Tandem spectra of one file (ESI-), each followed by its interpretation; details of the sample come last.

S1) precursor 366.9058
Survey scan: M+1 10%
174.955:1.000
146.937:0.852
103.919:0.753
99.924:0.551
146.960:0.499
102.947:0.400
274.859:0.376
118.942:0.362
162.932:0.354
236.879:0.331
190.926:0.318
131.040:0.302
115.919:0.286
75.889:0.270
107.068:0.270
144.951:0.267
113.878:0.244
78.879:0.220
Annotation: Likely inorganic or metal-containing ion. Confidence 0.80. Eluted at 743 s. Collision energy 30.

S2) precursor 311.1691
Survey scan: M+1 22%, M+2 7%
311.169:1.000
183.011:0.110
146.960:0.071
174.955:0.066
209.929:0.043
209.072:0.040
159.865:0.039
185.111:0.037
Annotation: Ion formula probably C17H27O3S-. This spectrum alone may not be enough to confirm it. Eluted at 834 s. Collision energy 30.

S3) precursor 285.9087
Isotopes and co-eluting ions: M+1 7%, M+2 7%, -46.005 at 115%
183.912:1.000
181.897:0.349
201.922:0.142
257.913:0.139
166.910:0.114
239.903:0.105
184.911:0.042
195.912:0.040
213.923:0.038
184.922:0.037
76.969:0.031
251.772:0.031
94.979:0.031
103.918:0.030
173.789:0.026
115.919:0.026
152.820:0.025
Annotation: Likely inorganic or metal-containing ion. Confidence 0.80. Eluted at 720 s. Collision energy 30.

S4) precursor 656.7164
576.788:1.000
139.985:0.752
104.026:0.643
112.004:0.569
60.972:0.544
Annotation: Likely inorganic or metal-containing ion. Confidence 0.65. Eluted at 740 s. Collision energy 30.

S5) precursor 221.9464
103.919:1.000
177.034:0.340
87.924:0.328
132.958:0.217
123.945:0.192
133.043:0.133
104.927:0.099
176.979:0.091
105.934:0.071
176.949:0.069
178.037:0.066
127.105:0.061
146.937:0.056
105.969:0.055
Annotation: Likely inorganic or metal-containing ion. Confidence 0.80. Eluted at 745 s. Collision energy 30.

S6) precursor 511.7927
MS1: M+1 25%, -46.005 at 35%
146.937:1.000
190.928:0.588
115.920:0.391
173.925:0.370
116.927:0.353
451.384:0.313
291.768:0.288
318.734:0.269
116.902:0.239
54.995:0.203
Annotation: Likely inorganic or metal-containing ion. Confidence 0.80. Eluted at 839 s. Collision energy 30.

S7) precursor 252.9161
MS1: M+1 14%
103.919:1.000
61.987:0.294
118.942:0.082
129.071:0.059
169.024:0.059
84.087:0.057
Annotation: Likely inorganic or metal-containing ion. Confidence 0.80. Eluted at 718 s. Collision energy 30.

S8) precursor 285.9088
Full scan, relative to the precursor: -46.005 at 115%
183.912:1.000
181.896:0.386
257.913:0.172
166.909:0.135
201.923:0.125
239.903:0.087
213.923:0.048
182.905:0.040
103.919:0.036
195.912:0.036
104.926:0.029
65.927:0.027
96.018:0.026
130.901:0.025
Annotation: Likely inorganic or metal-containing ion. Confidence 0.80. Eluted at 816 s. Collision energy 30.

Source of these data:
Study organism: Reticulitermes speratus
Acquired on: Q Exactive
Sample metadata: isolate: KF_MT552; organism: Reticulitermes speratus; tissue: King food
